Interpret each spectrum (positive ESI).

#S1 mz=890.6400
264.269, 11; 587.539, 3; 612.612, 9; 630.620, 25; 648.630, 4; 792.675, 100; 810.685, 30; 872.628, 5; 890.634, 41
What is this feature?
A weak lead: SHexCer 42:2;O2, C48H91NO11S, [M+H]+. Elutes at 409 s.
Peaks: 264.269 C18H34N+; 612.612 C39H82NOS+; 630.620 C42H80NO2+; 792.675 C48H90NO7+ (loss of H2O4S); 810.685 C48H92NO8+ (loss of SO3); 872.628 C48H90NO10S+ (loss of H2O); 890.634 C48H92NO11S+ (precursor)

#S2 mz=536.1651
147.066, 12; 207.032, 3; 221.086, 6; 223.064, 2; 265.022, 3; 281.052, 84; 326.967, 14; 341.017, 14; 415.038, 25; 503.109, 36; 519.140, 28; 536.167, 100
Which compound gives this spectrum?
Reads as siloxane background ion. Elutes at 412 s.

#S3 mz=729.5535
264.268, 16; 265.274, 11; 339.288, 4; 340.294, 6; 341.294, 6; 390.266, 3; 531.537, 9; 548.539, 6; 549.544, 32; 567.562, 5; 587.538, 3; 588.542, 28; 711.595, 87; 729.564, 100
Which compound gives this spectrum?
Composition C40H78N2O7P+; not identified further. Another ion of the same compound would help confirm this. Elutes at 413 s.

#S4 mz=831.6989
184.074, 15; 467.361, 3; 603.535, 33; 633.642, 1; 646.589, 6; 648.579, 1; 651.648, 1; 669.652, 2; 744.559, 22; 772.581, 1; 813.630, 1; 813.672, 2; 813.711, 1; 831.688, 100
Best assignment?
Tentative composition C47H96N2O7P+. Elutes at 416 s.
Peaks: 184.074 C5H15NO4P+; 467.361 C23H52N2O5P+; 646.589 C38H81NO4P+ (loss of C9H15NO3); 831.688 C47H96N2O7P+ (precursor)

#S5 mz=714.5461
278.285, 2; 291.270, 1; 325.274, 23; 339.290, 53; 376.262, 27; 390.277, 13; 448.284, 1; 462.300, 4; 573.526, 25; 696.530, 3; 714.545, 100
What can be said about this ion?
Tentative composition C40H77NO7P+. Elutes at 417 s.
Peaks: 325.274 C20H37O3+; 339.290 C21H39O3+; 462.300 C23H45NO6P+; 573.526 C38H69O3+ (loss of C2H8NO4P); 696.530 C40H75NO6P+ (loss of H2O); 714.545 C40H77NO7P+ (precursor)

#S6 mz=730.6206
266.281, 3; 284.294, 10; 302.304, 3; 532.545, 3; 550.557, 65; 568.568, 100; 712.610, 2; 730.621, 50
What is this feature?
Probably HexCer 36:0;O2, C42H83NO8, as [M+H]+. Elutes at 420 s.
Peaks: 284.294 C18H38NO+; 550.557 C36H72NO2+ (loss of C6H12O6); 568.568 C36H74NO3+ (loss of C6H10O5); 730.621 C42H84NO8+ (precursor)

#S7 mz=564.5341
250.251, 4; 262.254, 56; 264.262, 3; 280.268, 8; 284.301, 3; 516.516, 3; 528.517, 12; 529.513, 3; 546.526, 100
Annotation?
A weak lead: Cer 36:2;O2, C36H69NO3, [M+H]+. Elutes at 422 s.
Peaks: 262.254 C18H32N+; 546.526 C36H68NO2+ (loss of H2O)

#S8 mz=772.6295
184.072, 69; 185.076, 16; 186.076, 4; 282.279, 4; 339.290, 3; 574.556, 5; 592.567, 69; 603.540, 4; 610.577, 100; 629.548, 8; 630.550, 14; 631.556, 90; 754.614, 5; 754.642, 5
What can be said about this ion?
Neutral losses: C6H10O5 to 610.577, C6H12O6 to 592.567. No formula scored well. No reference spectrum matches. Elutes at 423 s.

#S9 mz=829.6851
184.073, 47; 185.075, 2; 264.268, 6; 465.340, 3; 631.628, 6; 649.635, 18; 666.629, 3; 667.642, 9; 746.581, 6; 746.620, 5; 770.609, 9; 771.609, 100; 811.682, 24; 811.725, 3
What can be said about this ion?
Ion C47H94N2O7P+, likely [M+H]+ of C47H93N2O7P; structure open. Elutes at 424 s.
Peaks: 184.073 C5H15NO4P+; 264.268 C18H34N+; 667.642 C46H83O2+ (loss of CH11N2O5P); 746.620 C46H85NO4P+ (loss of CH9NO3); 770.609 C44H85NO7P+ (loss of C3H9N)

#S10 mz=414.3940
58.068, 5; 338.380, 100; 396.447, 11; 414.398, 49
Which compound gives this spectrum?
Candidate ion formulas, none certain: C25H52NO3+, score 0.57. Top candidate: [M+H]+ of C25H51NO3. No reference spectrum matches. Elutes at 427 s.

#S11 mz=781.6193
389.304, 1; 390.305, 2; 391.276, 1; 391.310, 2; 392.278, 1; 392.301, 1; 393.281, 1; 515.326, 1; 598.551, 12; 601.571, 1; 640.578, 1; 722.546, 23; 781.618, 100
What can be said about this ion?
Ion C43H87N2NaO6P+, likely [M+Na]+ of C43H87N2O6P; structure open. Class: Sphingolipids. Elutes at 428 s.
Peaks: 722.546 C40H78NNaO6P+ (loss of C3H9N); 781.618 C43H87N2NaO6P+ (precursor)

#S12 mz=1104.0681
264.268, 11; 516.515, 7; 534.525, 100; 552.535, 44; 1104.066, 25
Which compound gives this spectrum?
Tentative composition C70H139N2O6+. Much of the strong signal is not assigned to this ion. Elutes at 429 s.

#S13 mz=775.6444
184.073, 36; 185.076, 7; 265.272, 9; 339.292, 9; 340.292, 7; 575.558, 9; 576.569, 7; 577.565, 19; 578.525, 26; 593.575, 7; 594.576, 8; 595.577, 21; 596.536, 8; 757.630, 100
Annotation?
Neutral losses: H2O to 757.630, C6H12O6 to 595.577. No formula scored well. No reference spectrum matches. Elutes at 431 s.

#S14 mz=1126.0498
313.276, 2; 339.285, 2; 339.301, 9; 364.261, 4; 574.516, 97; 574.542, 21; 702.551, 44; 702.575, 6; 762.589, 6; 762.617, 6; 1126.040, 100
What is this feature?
Tentative composition C70H138N2NaO6+. Another ion of the same compound would help confirm this. Elutes at 432 s.

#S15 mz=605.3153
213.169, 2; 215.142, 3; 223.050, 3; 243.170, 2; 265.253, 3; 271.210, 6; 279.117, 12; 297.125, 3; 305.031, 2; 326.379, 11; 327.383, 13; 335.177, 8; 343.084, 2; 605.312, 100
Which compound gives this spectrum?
Composition C33H51O6P2+; not identified further. This scan alone may not settle the call. Elutes at 440 s.

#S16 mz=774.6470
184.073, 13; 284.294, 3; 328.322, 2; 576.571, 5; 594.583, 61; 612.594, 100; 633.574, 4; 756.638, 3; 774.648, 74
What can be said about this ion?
Probably HexCer 38:0;O3, C44H87NO9, as [M+H]+. Elutes at 443 s.
Peaks: 184.073 C9H12O4+•; 576.571 C38H74NO2+ (loss of C6H14O7); 594.583 C38H76NO3+ (loss of C6H12O6); 612.594 C38H78NO4+ (loss of C6H10O5); 774.648 C44H88NO9+ (precursor)

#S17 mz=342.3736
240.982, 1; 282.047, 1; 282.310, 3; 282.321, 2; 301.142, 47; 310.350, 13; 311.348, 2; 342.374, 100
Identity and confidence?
Tentative composition C22H48NO+. The call may need more than this one scan. Elutes at 450 s.

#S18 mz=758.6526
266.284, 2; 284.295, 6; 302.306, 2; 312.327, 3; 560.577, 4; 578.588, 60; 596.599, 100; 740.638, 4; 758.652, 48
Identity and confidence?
Probably HexCer 38:0;O2, C44H87NO8, as [M+H]+. Elutes at 451 s.
Peaks: 284.295 C18H38NO+; 578.588 C38H76NO2+ (loss of C6H12O6); 596.599 C38H78NO3+ (loss of C6H10O5); 758.652 C44H88NO8+ (precursor)

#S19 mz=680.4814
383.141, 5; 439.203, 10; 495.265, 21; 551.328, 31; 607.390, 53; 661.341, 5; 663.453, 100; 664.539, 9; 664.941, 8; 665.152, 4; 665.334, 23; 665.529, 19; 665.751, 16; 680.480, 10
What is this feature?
[M+NH4]+ of C42H63O4P, probably Tris(2,4-di-tert-butylphenyl)phosphate, CC(C)(C)c1ccc(OP(=O)(Oc2ccc(C(C)(C)C)cc2C(C)(C)C)Oc2ccc(C(C)(C)C)cc2C(C)(C)C)c(C(C)(C)C)c1. Elutes at 453 s.
Peaks: 383.141 C22H24O4P+; 439.203 C26H32O4P+; 495.265 C30H40O4P+ (loss of C12H27N); 551.328 C34H48O4P+ (loss of C8H19N); 607.390 C38H56O4P+ (loss of C4H11N); 663.453 C42H64O4P+ (loss of NH3); 680.480 C42H67NO4P+ (precursor)
Structure candidates for C42H63O4P [M+NH4]+, most likely first: 0.70 Tris(2,4-di-tert-butylphenyl)phosphate, CC(C)(C)c1ccc(OP(=O)(Oc2ccc(C(C)(C)C)cc2C(C)(C)C)Oc2ccc(C(C)(C)C)cc2C(C)(C)C)c(C(C)(C)C)c1; 0.04 tris(3,5-ditert-butylphenyl) phosphate, CC(C)(C)c1cc(OP(=O)(Oc2cc(C(C)(C)C)cc(C(C)(C)C)c2)Oc2cc(C(C)(C)C)cc(C(C)(C)C)c2)cc(C(C)(C)C)c1; 0.26 not listed

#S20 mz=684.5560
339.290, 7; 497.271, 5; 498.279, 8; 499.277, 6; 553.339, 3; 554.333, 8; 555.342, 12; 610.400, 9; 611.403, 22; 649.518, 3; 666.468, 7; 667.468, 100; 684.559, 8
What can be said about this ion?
Tentative composition C43H74NO5+. Much of the strong signal is not assigned to this ion. Elutes at 453 s.

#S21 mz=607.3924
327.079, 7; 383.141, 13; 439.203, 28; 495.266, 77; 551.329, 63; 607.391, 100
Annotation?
Ion C38H56O4P+, likely [M+H]+ of C38H55O4P; structure open. Class: Organic phosphoric acids and derivatives. Elutes at 455 s.
Peaks: 383.141 C22H24O4P+; 439.203 C26H32O4P+ (loss of C12H24); 495.266 C30H40O4P+ (loss of C8H16); 551.329 C34H48O4P+ (loss of C4H8); 607.391 C38H56O4P+ (precursor)
Structure candidates for C38H55O4P [M+H]+, most likely first: 0.16 CC(C)(C)c1ccc(OP(=O)(Oc2ccc(C(C)(C)C)cc2C(C)(C)C)Oc2ccc(C(C)(C)C)cc2C(C)(C)C)cc1 (in silico); 0.04 (2-tert-butylphenyl) bis(2,4-ditert-butylphenyl) phosphate, CC(C)(C)c1ccc(OP(=O)(Oc2ccccc2C(C)(C)C)Oc2ccc(C(C)(C)C)cc2C(C)(C)C)c(C(C)(C)C)c1; 0.80 not listed

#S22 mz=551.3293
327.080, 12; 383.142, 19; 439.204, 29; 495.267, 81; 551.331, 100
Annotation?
[M+H]+ of C34H47O4P; a weak lead is bis(2,4-ditert-butylphenyl) phenyl phosphate, CC(C)(C)c1ccc(OP(=O)(Oc2ccccc2)Oc2ccc(C(C)(C)C)cc2C(C)(C)C)c(C(C)(C)C)c1 or something close to it. Elutes at 458 s.
Peaks: 383.142 C22H24O4P+ (loss of C12H24); 439.204 C26H32O4P+ (loss of C8H16); 495.267 C30H40O4P+ (loss of C4H8); 551.331 C34H48O4P+ (precursor)
Structure candidates for C34H47O4P [M+H]+, most likely first: 0.34 bis(2,4-ditert-butylphenyl) phenyl phosphate, CC(C)(C)c1ccc(OP(=O)(Oc2ccccc2)Oc2ccc(C(C)(C)C)cc2C(C)(C)C)c(C(C)(C)C)c1; 0.66 not listed

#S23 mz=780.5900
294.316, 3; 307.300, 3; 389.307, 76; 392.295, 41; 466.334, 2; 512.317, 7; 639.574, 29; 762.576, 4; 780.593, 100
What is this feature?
A weak lead: PE O-40:5, C45H82NO7P, [M+H]+. Elutes at 459 s.
Peaks: 294.316 C20H40N+; 307.300 C21H39O+; 392.295 C27H38NO+; 639.574 C43H75O3+ (loss of C2H8NO4P); 762.576 C45H81NO6P+ (loss of H2O); 780.593 C45H83NO7P+ (precursor)

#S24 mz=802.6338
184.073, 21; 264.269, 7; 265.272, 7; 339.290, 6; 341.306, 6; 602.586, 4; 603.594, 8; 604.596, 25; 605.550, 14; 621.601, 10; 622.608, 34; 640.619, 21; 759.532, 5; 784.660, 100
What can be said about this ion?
Tentative composition C45H89NO8P+. This scan alone may not settle the call. Elutes at 459 s.
Peaks: 184.073 C5H15NO4P+; 264.269 C18H34N+; 339.290 C21H39O3+; 341.306 C21H41O3+; 602.586 C40H76NO2+; 605.550 C39H73O4+ (loss of C6H16NO4P)

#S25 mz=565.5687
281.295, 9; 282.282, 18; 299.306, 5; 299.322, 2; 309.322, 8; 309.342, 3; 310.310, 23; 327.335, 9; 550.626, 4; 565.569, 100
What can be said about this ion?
Likely N-[2-(hexadecanoylamino)ethyl]octadecanamide, CCCCCCCCCCCCCCCCCC(=O)NCCNC(=O)CCCCCCCCCCCCCCC or a close isomer (C36H72N2O2, [M+H]+). Class: Fatty Acyls. Elutes at 463 s.
Peaks: 281.295 C18H37N2+; 299.306 C18H39N2O+; 310.310 C20H40NO+; 327.335 C20H43N2O+; 565.569 C36H73N2O2+ (precursor)
Structure candidates for C36H72N2O2 [M+H]+, most likely first: 0.73 N-[2-(hexadecanoylamino)ethyl]octadecanamide, CCCCCCCCCCCCCCCCCC(=O)NCCNC(=O)CCCCCCCCCCCCCCC; 0.27 not listed

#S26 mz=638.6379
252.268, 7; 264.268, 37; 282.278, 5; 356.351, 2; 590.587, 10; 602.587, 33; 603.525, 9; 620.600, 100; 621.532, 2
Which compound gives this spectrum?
Reads as inorganic or metal-containing ion. Elutes at 466 s.

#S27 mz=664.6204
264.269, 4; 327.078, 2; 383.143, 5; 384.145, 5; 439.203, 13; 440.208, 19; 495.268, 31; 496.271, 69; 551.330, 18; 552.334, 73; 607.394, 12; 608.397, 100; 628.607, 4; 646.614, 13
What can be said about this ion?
Tentative composition C42H82NO4+. Much of the strong signal is not assigned to this ion. Elutes at 466 s.

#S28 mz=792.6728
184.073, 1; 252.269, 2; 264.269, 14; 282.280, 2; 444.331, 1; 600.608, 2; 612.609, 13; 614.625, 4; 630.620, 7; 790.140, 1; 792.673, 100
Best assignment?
A weak lead: HexCer 42:2;O2, C48H91NO8, [M+H-H2O]+. Elutes at 471 s.
Peaks: 252.269 C17H34N+; 264.269 C18H34N+; 282.280 C18H36NO+; 444.331 C24H46NO6+; 600.608 C41H78NO+ (loss of C7H12O6); 612.609 C42H78NO+ (loss of C6H12O6); 614.625 C42H80NO+ (loss of C6H10O6); 630.620 C42H80NO2+ (loss of C6H10O5); 792.673 C48H90NO7+ (precursor)

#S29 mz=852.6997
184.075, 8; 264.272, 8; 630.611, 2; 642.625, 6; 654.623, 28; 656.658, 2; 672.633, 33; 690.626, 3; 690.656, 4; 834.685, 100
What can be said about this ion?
Ion C50H94NO9+, likely [M+H]+ of C50H93NO9; structure open. Class: Sphingolipids. This scan alone may not settle the call. Elutes at 472 s.
Peaks: 184.075 C12H10NO+; 834.685 C50H92NO8+ (loss of H2O)

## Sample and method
Source: Mus musculus
Study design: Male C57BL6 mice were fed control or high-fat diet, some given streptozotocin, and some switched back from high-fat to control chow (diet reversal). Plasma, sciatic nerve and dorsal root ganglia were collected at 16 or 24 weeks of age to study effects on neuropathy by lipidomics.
Treatment: high-fat diet, diet reversed to control
Strain: C57BL/6
Time: 24 weeks of age
Material: sciatic nerve
Data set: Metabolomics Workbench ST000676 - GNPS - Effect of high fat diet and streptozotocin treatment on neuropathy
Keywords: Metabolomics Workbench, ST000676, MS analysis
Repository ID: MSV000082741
